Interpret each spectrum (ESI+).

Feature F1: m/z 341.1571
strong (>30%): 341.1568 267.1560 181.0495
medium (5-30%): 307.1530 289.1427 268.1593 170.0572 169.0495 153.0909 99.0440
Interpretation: Best ion formula, uncertain: C15H26NaO7+. This spectrum alone may not be enough to confirm it. Observed at 165 s.
Peak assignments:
- 341.1568 precursor
- 267.1560 C13H24NaO4+ (loss of C2H2O3)
- 181.0495 C9H9O4+
- 170.0572 C8H10O4+•
- 169.0495 C8H9O4+
- 153.0909 C9H13O2+
- 99.0440 C5H7O2+

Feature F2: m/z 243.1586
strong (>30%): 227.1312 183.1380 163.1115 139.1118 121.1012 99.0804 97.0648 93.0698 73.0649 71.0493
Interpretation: C13H23O4+; most likely C13H22O4 as [M+H]+. No structure assigned. Observed at 166 s.
Peak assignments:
- 183.1380 C11H19O2+ (loss of C2H4O2)
- 163.1115 C11H15O+ (loss of C2H8O3)
- 139.1118 C9H15O+
- 121.1012 C9H13+
- 99.0804 C6H11O+
- 97.0648 C6H9O+
- 93.0698 C7H9+
- 73.0649 C4H9O+
- 71.0493 C4H7O+

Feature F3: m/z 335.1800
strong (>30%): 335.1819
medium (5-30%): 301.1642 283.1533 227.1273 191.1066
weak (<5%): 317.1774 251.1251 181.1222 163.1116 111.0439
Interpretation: C17H28NaO5+; most likely C17H28O5 as [M+Na]+. No structure assigned. This scan alone may not settle the call. Observed at 166 s.
Peak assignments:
- 335.1819 precursor
- 251.1251 C12H20NaO4+ (loss of C5H8O)
- 227.1273 C12H19O4+
- 191.1066 C12H15O2+
- 181.1222 C11H17O2+
- 163.1116 C11H15O+
- 111.0439 C6H7O2+

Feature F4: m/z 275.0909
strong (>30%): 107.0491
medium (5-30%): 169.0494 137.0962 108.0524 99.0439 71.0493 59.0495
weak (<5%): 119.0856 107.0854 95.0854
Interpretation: Tentative formulas, best first: C15H15O5+ 0.80. Top candidate: [M+H]+ of C15H14O5. If C15H15O5+: peaks explained: 169.0494 C8H9O4+, 119.0856 C9H11+, 107.0491 C7H7O+, 99.0439 C5H7O2+, 71.0493 C4H7O+, 59.0495 C3H7O+. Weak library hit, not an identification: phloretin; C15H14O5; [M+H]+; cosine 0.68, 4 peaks. Observed at 167 s.

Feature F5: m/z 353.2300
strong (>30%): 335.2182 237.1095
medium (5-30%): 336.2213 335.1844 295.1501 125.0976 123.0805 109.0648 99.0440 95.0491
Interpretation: Mass differences fit H2O to 335.2182. Tentative formulas, best first: C18H34NaO5+ 0.13. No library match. Observed at 168 s.

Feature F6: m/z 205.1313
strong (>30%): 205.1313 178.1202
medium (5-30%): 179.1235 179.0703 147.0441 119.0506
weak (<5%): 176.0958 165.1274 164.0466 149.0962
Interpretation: Best ion formula, uncertain: C10H18N2NaO+. Observed at 169 s.
Peak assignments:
- 205.1313 precursor
- 178.1202 C9H17NNaO+ (loss of HCN)
- 149.0962 C10H13O+ (loss of H5N2Na)

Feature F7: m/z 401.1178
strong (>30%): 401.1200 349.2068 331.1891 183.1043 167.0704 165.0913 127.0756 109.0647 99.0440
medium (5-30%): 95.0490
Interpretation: No confident formula. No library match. Observed at 169 s.

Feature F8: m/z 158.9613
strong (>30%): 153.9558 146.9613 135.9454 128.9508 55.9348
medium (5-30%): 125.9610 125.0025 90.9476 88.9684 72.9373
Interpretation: Reads as inorganic or metal-containing ion. Observed at 169 s.

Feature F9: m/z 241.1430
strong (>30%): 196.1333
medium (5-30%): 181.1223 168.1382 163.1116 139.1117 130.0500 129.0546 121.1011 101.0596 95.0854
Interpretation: Best ion formula, uncertain: C13H21O4+. Some main peaks are unassigned, so the spectrum may be mixed. Observed at 169 s.

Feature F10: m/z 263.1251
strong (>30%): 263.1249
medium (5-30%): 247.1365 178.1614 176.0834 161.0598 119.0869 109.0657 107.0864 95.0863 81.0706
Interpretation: Best ion formula, uncertain: C13H20NaO4+. Observed at 170 s.

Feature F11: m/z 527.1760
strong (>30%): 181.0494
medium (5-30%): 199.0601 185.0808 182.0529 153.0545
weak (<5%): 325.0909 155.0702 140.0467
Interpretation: [M+H]+ of C24H30O13; a weak lead is COc1cc(C(=O)OCC2OC(Oc3cc(OC)c(OC)c(OC)c3)C(O)C(O)C2O)cc(OC)c1O or something close to it. Class: Tannins. Observed at 170 s.
Peak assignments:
- 325.0909 C15H17O8+
- 199.0601 C9H11O5+
- 185.0808 C9H13O4+
- 181.0494 C9H9O4+
- 155.0702 C8H11O3+
- 153.0545 C8H9O3+
Candidates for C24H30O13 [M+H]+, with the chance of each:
- COc1cc(C(=O)OCC2OC(Oc3cc(OC)c(OC)c(OC)c3)C(O)C(O)C2O)cc(OC)c1O: 12%
- COc1cc(OC)c(OC2OC(COC(=O)c3cc(OC)c(O)c(OC)c3)C(O)C(O)C2O)c(OC)c1 (in silico): 4%
- other: 84%

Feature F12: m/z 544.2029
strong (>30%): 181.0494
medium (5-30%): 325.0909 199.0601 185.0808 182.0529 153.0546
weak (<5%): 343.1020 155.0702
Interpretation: [M+NH4]+ of C24H30O13; a weak lead is COc1cc(C(=O)OCC2OC(Oc3cc(OC)c(OC)c(OC)c3)C(O)C(O)C2O)cc(OC)c1O or something close to it. Observed at 170 s.
Peak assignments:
- 325.0909 C15H17O8+
- 199.0601 C9H11O5+
- 185.0808 C9H13O4+
- 181.0494 C9H9O4+
- 155.0702 C8H11O3+
- 153.0546 C8H9O3+
Candidates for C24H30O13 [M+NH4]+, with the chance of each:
- COc1cc(C(=O)OCC2OC(Oc3cc(OC)c(OC)c(OC)c3)C(O)C(O)C2O)cc(OC)c1O: 38%
- other: 62%

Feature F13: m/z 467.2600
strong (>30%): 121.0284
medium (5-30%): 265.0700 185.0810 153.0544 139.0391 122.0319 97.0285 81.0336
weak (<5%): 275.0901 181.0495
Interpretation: No confident formula. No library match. Observed at 171 s.

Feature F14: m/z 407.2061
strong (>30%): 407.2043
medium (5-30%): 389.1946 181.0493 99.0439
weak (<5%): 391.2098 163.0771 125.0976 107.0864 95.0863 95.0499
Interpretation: C20H32NaO7+; most likely C20H32O7 as [M+Na]+. No structure assigned. Observed at 171 s.
Peak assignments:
- 407.2043 precursor
- 389.1946 C20H30NaO6+ (loss of H2O)
- 181.0493 C9H9O4+
- 107.0864 C8H11+
- 99.0439 C5H7O2+
- 95.0863 C7H11+
- 95.0499 C6H7O+

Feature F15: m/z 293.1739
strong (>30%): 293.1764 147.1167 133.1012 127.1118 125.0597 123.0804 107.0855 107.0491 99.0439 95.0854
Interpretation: Ion formula C17H25O4+; adduct and structure open. This scan alone may not settle the call. Observed at 171 s.
Peak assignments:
- 293.1764 precursor
- 147.1167 C11H15+
- 133.1012 C10H13+
- 127.1118 C8H15O+
- 125.0597 C7H9O2+
- 107.0855 C8H11+
- 107.0491 C7H7O+
- 99.0439 C5H7O2+
- 95.0854 C7H11+

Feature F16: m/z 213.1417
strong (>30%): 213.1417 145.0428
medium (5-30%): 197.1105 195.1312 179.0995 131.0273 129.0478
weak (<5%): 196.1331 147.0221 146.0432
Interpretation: Mass differences fit H2O to 195.1312. No confident formula. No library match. Observed at 172 s.

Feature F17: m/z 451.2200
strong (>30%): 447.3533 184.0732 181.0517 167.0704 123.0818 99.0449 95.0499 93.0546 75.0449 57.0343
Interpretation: By mass alone: 99.0449 C5H7O2+, 95.0499 C6H7O+, 93.0546 C3H9O3+, 75.0449 C3H7O2+, 57.0343 C3H5O+. No confident formula. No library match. Observed at 172 s.

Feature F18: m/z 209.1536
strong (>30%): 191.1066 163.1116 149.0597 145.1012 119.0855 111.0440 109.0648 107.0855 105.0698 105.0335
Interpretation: C13H21O2+; most likely C13H20O2 as [M+H]+. No structure assigned. Observed at 173 s.
Peak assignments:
- 163.1116 C11H15O+ (loss of C2H6O)
- 145.1012 C11H13+ (loss of C2H8O2)
- 119.0855 C9H11+ (loss of C4H10O2)
- 111.0440 C6H7O2+ (loss of C7H14)
- 109.0648 C7H9O+
- 107.0855 C8H11+
- 105.0698 C8H9+
- 105.0335 C7H5O+

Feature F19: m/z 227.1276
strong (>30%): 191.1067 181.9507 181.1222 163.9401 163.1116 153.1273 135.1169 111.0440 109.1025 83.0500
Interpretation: C12H19O4+; most likely C12H18O4 as [M+H]+. No structure assigned. Observed at 173 s.
Peak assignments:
- 191.1067 C12H15O2+ (loss of 2 H2O)
- 181.1222 C11H17O2+ (loss of CH2O2)
- 163.1116 C11H15O+ (loss of CH2O2 + H2O)
- 153.1273 C10H17O+ (loss of C2H2O3)
- 135.1169 C10H15+ (loss of C2H4O4)
- 111.0440 C6H7O2+
- 83.0500 C5H7O+

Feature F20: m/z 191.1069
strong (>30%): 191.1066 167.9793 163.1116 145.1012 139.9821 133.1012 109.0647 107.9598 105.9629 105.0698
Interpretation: Ion formula C12H15O2+; adduct and structure open. Observed at 173 s.
Peak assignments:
- 191.1066 precursor
- 163.1116 C11H15O+ (loss of CO)
- 145.1012 C11H13+ (loss of CH2O2)
- 133.1012 C10H13+ (loss of C2H2O2)
- 109.0647 C7H9O+ (loss of C5H6O)
- 105.0698 C8H9+ (loss of C4H6O2)

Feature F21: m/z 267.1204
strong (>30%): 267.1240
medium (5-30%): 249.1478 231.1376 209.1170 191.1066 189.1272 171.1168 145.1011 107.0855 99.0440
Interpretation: By mass alone: 107.0855 C8H11+. No confident formula. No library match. Observed at 173 s.

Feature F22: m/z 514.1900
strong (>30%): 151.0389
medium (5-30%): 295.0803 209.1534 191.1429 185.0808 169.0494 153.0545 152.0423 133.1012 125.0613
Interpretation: [M+NH4]+ of C23H28O12; a weak lead is COc1cc(C(=O)OCC2OC(Oc3cc(OC)c(OC)c(OC)c3)C(O)C(O)C2O)ccc1O or something close to it. Observed at 174 s.
Peak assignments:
- 295.0803 C14H15O7+
- 209.1534 C13H21O2+
- 191.1429 C13H19O+
- 185.0808 C9H13O4+
- 169.0494 C8H9O4+
- 153.0545 C8H9O3+
- 151.0389 C8H7O3+
- 133.1012 C10H13+
Candidates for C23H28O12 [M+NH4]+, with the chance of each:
- COc1cc(C(=O)OCC2OC(Oc3cc(OC)c(OC)c(OC)c3)C(O)C(O)C2O)ccc1O: 11%
- other: 89%

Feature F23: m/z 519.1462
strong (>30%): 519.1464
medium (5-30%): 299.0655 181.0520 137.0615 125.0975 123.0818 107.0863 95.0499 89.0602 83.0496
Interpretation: Best ion formula, uncertain: C23H28NaO12+. This scan alone may not settle the call. Observed at 174 s.

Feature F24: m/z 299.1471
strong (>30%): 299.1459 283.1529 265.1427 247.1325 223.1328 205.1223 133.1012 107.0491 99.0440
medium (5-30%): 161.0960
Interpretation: By mass alone: 133.1012 C10H13+. Tentative formulas, best first: C15H23O6+ 0.39. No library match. Observed at 174 s.

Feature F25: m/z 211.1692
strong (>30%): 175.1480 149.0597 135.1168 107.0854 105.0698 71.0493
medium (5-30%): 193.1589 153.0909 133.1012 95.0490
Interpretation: C13H23O2+; most likely C13H22O2 as [M+H]+. No structure assigned. Observed at 175 s.
Peak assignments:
- 193.1589 C13H21O+ (loss of H2O)
- 175.1480 C13H19+ (loss of 2 H2O)
- 153.0909 C9H13O2+ (loss of C4H10)
- 135.1168 C10H15+ (loss of C3H8O2)
- 133.1012 C10H13+ (loss of C3H10O2)
- 107.0854 C8H11+
- 105.0698 C8H9+
- 95.0490 C6H7O+
- 71.0493 C4H7O+
Candidates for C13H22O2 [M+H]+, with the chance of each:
- CC(=O)CCC=C(C)CCC(=O)C(C)C (in silico): 9%
- C=C1CCC(O)C(C)(C)C1CCC(C)=O: 7%
- 4-(4-hydroxy-2,6,6-trimethylcyclohexen-1-yl)butan-2-one, CC(=O)CCC1=C(C)CC(O)CC1(C)C: 4%
- other: 80%

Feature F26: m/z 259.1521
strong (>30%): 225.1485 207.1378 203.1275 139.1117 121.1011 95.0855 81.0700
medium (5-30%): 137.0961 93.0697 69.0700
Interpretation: C13H23O5+; most likely C13H22O5 as [M+H]+. No structure assigned. This scan alone may not settle the call. Observed at 176 s.
Peak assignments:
- 203.1275 C10H19O4+ (loss of C3H4O)
- 139.1117 C9H15O+
- 137.0961 C9H13O+
- 121.1011 C9H13+
- 95.0855 C7H11+
- 93.0697 C7H9+
- 81.0700 C6H9+
- 69.0700 C5H9+

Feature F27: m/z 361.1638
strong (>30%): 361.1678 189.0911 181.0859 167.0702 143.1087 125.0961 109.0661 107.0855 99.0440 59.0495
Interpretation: Possibly a dimer of the ion at 181.0859. Tentative formulas, best first: C20H25O6+ 0.51. If C20H25O6+: main product ions: 189.0911 C12H13O2+, 181.0859 C10H13O3+, 167.0702 C9H11O3+, 107.0855 C8H11+, 99.0440 C5H7O2+, 59.0495 C3H7O+. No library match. Observed at 176 s.

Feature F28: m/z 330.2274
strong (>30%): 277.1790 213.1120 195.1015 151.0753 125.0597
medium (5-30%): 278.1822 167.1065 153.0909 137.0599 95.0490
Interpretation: C17H32NO5+; most likely C17H28O5 as [M+NH4]+. No structure assigned. Observed at 177 s.
Peak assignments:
- 277.1790 C17H25O3+ (loss of 2 H2O + NH3)
- 213.1120 C11H17O4+
- 167.1065 C10H15O2+
- 153.0909 C9H13O2+
- 151.0753 C9H11O2+
- 137.0599 C8H9O2+
- 125.0597 C7H9O2+
- 95.0490 C6H7O+

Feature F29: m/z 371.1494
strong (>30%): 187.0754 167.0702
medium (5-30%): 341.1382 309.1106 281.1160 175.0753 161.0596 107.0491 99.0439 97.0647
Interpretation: Best ion formula, uncertain: C21H23O6+. Observed at 177 s.
Peak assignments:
- 341.1382 C20H21O5+ (loss of CH2O)
- 309.1106 C19H17O4+ (loss of C2H6O2)
- 281.1160 C18H17O3+ (loss of C3H6O3)
- 187.0754 C12H11O2+
- 175.0753 C11H11O2+
- 167.0702 C9H11O3+
- 161.0596 C10H9O2+
- 107.0491 C7H7O+
- 99.0439 C5H7O2+
- 97.0647 C6H9O+
Candidates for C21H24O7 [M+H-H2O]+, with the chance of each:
- Simulanol, COc1cc(C2Oc3c(OC)cc(C=CCO)cc3C2CO)cc(OC)c1O: 20%
- other: 80%

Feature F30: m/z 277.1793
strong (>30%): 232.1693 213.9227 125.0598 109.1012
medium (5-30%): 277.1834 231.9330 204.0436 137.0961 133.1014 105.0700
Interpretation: By mass alone: 133.1014 C10H13+, 109.1012 C8H13+, 105.0700 C8H9+. No confident formula. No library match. Observed at 177 s.

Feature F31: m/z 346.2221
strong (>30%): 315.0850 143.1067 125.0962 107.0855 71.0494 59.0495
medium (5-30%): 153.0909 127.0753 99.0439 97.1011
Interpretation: C17H32NO6+; most likely C17H28O6 as [M+NH4]+. No structure assigned. Observed at 178 s.
Peak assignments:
- 153.0909 C9H13O2+
- 143.1067 C8H15O2+
- 127.0753 C7H11O2+
- 107.0855 C8H11+
- 99.0439 C5H7O2+
- 97.1011 C7H13+
- 71.0494 C4H7O+
- 59.0495 C3H7O+

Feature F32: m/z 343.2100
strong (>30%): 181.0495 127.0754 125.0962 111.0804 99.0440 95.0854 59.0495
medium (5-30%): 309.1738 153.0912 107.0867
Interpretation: C18H31O6+; most likely C18H30O6 as [M+H]+. No structure assigned. Observed at 178 s.
Peak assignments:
- 181.0495 C9H9O4+
- 153.0912 C9H13O2+
- 127.0754 C7H11O2+
- 111.0804 C7H11O+
- 99.0440 C5H7O2+
- 95.0854 C7H11+
- 59.0495 C3H7O+

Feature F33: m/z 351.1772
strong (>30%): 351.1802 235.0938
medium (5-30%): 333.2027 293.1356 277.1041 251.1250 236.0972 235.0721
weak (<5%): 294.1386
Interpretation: C17H28NaO6+; most likely C17H28O6 as [M+Na]+. No structure assigned. Observed at 179 s.
Peak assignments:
- 351.1802 precursor
- 293.1356 C14H22NaO5+ (loss of C3H6O)
- 277.1041 C13H18NaO5+ (loss of C4H10O)
- 251.1250 C12H20NaO4+
- 235.0938 C11H16NaO4+

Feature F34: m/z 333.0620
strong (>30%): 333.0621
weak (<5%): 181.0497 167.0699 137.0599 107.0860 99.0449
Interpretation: Likely Sulfadimethoxine, COc1cc(NS(=O)(=O)c2ccc(N)cc2)nc(OC)n1 (C12H14N4O4S, [M+Na]+). Class: Benzene and substituted derivatives. Another ion of the same compound would help confirm this. Observed at 180 s.
Peak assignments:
- 333.0621 precursor
- 167.0699 C9H11O3+
- 137.0599 C8H9O2+
- 107.0860 C8H11+
- 99.0449 C5H7O2+

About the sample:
Source: Homo sapiens
Mass spectrometer: Q Exactive
Study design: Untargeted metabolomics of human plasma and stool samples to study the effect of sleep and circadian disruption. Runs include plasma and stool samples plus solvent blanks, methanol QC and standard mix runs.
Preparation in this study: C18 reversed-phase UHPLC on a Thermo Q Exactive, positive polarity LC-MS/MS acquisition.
Method: C18 RP-UHPLC, positive mode, Q Exactive
Material: feces
Study: ONR HumanStudy
